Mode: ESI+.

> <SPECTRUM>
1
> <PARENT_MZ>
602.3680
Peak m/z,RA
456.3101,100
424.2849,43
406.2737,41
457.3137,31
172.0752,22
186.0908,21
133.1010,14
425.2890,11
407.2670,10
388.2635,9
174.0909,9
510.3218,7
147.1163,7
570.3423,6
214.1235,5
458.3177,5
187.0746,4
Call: Neutral losses: C6H10O4 to 456.3101. Fragments with one fitting formula: 147.1163 C11H15+, 133.1010 C10H13+. Tentative formulas, best first: C34H52NO8+ (96% of fragment height). Elutes at 8.9 min.

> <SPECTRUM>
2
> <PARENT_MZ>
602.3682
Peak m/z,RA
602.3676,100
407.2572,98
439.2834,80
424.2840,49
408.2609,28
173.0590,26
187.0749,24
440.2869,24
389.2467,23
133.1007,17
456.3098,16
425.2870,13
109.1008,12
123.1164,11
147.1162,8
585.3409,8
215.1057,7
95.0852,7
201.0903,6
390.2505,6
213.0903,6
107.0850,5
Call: Neutral losses: C6H10O4 to 456.3098. Fragments with one fitting formula: 147.1162 C11H15+, 133.1007 C10H13+, 109.1008 C8H13+, 107.0850 C8H11+, 95.0852 C7H11+. Elutes at 9.2 min.

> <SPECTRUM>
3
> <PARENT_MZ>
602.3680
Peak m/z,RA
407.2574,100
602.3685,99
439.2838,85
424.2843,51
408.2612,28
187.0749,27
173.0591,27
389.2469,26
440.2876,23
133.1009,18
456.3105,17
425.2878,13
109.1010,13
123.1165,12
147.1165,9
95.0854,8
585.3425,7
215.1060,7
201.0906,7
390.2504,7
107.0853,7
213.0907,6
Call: Neutral losses: C6H10O4 to 456.3105. Tentative formulas, best first: C34H52NO8+ (94% of fragment height). Under C34H52NO8+: main product ions: 439.2838 C28H39O4+, 407.2574 C27H35O3+. Elutes at 9.2 min.

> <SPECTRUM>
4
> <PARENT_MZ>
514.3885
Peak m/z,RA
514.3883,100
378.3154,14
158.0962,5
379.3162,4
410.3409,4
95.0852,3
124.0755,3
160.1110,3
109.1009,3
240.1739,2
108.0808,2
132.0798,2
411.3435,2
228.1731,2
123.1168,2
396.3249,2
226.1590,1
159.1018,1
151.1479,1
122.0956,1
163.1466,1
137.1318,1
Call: Peaks explained: 410.3409 C28H44NO+, 378.3154 C27H40N+, 158.0962 C11H12N+, 95.0852 C7H11+. Ion C32H52NO4+, likely [M+H]+ of C32H51NO4; structure open. Estimated probability 0.83. Elutes at 9.2 min.

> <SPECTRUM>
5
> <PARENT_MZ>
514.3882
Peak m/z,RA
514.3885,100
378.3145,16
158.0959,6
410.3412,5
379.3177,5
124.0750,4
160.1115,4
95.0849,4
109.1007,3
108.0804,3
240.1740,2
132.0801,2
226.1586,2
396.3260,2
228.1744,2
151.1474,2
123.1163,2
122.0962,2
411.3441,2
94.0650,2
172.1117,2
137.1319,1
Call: Fragments: 410.3412 C28H44NO+, 378.3145 C27H40N+, 158.0959 C11H12N+, 124.0750 C7H10NO+. Ion C32H52NO4+, likely [M+H]+ of C32H51NO4; structure open. Estimated probability 0.83. Elutes at 9.3 min.

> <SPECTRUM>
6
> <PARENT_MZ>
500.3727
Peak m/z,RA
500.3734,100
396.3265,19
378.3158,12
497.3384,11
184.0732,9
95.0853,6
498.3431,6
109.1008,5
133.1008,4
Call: Fragments with one fitting formula: 133.1008 C10H13+, 109.1008 C8H13+, 95.0853 C7H11+. Elutes at 9.5 min.

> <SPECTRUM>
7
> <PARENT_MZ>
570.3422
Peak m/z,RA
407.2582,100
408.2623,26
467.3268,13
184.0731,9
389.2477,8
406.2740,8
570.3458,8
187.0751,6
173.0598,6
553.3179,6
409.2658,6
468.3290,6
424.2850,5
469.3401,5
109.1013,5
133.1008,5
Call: Fragments with one fitting formula: 133.1008 C10H13+, 109.1013 C8H13+. Elutes at 9.5 min.

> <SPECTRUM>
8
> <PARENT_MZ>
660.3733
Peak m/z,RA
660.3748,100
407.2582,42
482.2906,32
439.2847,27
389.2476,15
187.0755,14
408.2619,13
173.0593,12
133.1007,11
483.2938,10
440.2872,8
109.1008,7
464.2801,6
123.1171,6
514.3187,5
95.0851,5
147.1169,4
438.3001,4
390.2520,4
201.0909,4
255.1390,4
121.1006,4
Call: Fragments with one fitting formula: 147.1169 C11H15+, 133.1007 C10H13+, 109.1008 C8H13+, 95.0851 C7H11+. Tentative formulas, best first: C36H54NO10+ (100% of fragment height). Elutes at 9.8 min.

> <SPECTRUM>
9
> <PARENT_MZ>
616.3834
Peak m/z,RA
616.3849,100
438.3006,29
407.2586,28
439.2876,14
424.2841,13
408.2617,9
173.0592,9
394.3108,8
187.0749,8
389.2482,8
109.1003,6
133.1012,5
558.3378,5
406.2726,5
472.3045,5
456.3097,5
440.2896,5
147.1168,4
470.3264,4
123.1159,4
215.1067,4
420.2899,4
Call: Neutral losses: C6H10O4 to 470.3264. Fragments with one fitting formula: 147.1168 C11H15+, 133.1012 C10H13+. Elutes at 9.8 min.

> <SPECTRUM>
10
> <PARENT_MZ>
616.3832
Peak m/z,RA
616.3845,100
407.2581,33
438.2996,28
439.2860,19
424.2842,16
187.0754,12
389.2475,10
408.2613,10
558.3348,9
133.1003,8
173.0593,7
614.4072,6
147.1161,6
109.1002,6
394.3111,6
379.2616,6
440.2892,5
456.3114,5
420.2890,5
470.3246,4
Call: Neutral losses: C6H10O4 to 470.3246. Fragments with one fitting formula: 147.1161 C11H15+. Elutes at 9.8 min.

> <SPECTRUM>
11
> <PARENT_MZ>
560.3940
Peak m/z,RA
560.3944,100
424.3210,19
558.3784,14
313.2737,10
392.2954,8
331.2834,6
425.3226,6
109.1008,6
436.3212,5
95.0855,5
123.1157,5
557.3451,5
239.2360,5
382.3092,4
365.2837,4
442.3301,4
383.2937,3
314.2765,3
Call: Fragments with one fitting formula: 109.1008 C8H13+, 95.0855 C7H11+. Elutes at 9.8 min.

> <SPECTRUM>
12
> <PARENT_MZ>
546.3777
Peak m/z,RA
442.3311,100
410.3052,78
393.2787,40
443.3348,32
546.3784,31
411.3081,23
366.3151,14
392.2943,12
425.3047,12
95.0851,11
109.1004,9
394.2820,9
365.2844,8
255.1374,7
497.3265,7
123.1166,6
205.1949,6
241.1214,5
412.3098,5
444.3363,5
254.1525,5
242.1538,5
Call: Neutral losses: C6H12O6 to 366.3151. Ion C32H52NO6+, likely [M+H]+ of C32H51NO6; structure open. A better scan would help confirm this. Estimated probability 0.77. Elutes at 9.8 min.

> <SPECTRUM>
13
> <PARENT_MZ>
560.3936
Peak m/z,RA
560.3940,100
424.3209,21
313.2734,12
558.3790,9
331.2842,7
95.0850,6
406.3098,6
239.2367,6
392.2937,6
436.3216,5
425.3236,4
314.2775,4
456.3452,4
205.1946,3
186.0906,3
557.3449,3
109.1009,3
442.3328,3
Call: Fragments with one fitting formula: 109.1009 C8H13+, 95.0850 C7H11+. Elutes at 9.9 min.

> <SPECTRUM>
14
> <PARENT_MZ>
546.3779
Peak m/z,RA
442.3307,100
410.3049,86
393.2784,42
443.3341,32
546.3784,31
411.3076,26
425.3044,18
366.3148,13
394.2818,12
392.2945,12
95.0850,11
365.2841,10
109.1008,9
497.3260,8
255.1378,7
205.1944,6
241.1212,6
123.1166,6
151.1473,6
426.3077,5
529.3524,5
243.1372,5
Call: Neutral losses: C6H12O6 to 366.3148. Assigned ions: 442.3307 C28H44NO3+, 425.3044 C28H41O3+, 410.3049 C27H40NO2+, 366.3148 C26H40N+. Ion C32H52NO6+, likely [M+H]+ of C32H51NO6; structure open. Estimated probability 0.80. Elutes at 9.9 min.

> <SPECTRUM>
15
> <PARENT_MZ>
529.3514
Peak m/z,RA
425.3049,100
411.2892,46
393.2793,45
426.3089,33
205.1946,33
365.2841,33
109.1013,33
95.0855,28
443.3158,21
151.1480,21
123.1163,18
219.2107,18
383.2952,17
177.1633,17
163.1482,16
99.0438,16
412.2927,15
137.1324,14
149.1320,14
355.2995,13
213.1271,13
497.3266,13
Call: Neutral losses: CH4O to 497.3266, C6H10O4 to 383.2952. Peaks explained: 425.3049 C28H41O3+, 411.2892 C27H39O3+, 393.2793 C27H37O2+. Ion C32H49O6+, likely [M+H]+ of C32H48O6; structure open. Estimated probability 0.84. Elutes at 9.9 min.
Candidates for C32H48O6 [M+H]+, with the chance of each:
CCC1(C)CCCC2(C)C1CCC1(C)C2CC(OC(=O)CC(C)O)C2(C)C3=C(C=CC12)C(C)(OC)OC3=O (in silico): 8%
CCC(O)CC(=O)OC1CC2C3(C)CCCC(C)(CC)C3CCC2(C)C2C=CC3=C(C(=O)OC3(C)O)C12C: 5%
something else: 87%

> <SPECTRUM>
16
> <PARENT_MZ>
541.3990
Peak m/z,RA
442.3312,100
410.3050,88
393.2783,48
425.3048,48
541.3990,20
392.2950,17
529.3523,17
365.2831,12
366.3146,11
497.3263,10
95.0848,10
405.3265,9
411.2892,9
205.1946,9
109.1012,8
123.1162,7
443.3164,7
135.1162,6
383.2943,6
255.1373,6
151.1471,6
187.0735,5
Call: Fragments with one fitting formula: 109.1012 C8H13+. Tentative formulas, best first: C33H53N2O4+ (91% of fragment height). Elutes at 10.0 min.

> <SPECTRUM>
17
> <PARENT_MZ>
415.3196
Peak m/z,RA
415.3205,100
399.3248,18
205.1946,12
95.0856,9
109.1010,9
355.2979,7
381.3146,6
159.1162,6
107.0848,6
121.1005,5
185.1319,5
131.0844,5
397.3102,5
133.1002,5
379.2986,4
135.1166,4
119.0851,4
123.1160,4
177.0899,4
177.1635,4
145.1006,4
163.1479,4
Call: Neutral losses: H2O to 397.3102, 2 H2O to 379.2986, C2H4O2 to 355.2979. Assigned ions: 355.2979 C25H39O+, 159.1162 C12H15+, 109.1010 C8H13+, 95.0856 C7H11+. The ion is C27H43O3+. Estimated probability 1.00. Elutes at 10.1 min.

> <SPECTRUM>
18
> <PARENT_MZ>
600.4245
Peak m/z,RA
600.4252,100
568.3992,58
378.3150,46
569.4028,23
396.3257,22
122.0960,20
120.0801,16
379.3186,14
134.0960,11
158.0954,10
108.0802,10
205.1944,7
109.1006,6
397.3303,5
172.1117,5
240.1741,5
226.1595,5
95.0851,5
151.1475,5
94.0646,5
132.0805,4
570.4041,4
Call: Neutral losses: CH4O to 568.3992. Fragments with one fitting formula: 172.1117 C12H14N+, 134.0960 C9H12N+, 122.0960 C8H12N+, 120.0801 C8H10N+, 109.1006 C8H13+, 108.0802 C7H10N+, 95.0851 C7H11+, 94.0646 C6H8N+. Tentative formulas, best first: C36H58NO6+ (100% of fragment height). Elutes at 10.1 min.

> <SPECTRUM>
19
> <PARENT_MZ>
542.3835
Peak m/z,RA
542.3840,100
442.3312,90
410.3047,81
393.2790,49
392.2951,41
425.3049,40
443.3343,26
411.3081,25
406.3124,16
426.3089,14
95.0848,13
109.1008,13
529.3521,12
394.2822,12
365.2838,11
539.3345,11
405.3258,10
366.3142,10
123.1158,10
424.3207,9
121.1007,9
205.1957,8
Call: Tentative formulas, best first: C33H52NO5+ (83% of fragment height). Under C33H52NO5+: fragment formulas: 442.3312 C28H44NO3+, 410.3047 C27H40NO2+, 393.2790 C27H37O2+, 392.2951 C27H38NO+. Elutes at 10.1 min.

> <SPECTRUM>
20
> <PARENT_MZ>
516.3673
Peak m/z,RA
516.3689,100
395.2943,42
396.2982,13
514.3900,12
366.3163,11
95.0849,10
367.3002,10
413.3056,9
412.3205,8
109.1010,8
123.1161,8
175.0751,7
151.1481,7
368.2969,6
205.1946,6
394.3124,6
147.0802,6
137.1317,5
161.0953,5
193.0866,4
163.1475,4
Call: Assigned ions: 395.2943 C27H39O2+, 366.3163 C26H40N+. Ion formula probably C31H50NO5+. Estimated probability 0.81. Elutes at 10.1 min.

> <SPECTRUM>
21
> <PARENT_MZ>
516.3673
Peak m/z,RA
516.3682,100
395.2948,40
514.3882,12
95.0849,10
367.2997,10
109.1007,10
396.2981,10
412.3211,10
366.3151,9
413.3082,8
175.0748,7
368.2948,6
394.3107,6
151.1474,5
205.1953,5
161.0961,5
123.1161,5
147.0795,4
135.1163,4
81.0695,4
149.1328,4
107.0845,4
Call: Peaks explained: 395.2948 C27H39O2+, 367.2997 C26H39O+, 109.1007 C8H13+, 95.0849 C7H11+. Ion formula probably C31H50NO5+. Estimated probability 0.81. Elutes at 10.2 min.

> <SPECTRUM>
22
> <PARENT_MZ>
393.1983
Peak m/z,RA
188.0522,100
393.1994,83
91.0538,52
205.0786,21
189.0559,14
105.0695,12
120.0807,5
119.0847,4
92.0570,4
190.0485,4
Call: Fragment formulas: 188.0522 C11H10NS+, 91.0538 C7H7+. Ion formula probably C24H29N2OS+. Estimated probability 0.68. Elutes at 10.3 min.

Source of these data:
Species: Mycale (sponge)
Preparation in this study: Freeze-dried sponge tissue extracted in dichloromethane-methanol 1:1, resuspended in methanol; C18 reversed-phase UPLC, Bruker ImpactII Qq-TOF, positive ESI, data-dependent MS/MS.
Sample: method: C18 reversed phase, positive ESI, Bruker ImpactII Qq-TOF; material: frozen sponge tissue; extract: dichloromethane-methanol (1:1); setting: Solomon Islands
Dataset: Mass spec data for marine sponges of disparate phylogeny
Keywords: Marine sponge, Natural products
Repository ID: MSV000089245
